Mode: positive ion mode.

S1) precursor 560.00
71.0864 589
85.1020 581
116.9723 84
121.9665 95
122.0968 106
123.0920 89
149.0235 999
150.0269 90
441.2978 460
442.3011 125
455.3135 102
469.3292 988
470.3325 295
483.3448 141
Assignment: No annotation. tR 3033 s.

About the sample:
Mass spectrometer: Q Exactive
Run type: standard
Project: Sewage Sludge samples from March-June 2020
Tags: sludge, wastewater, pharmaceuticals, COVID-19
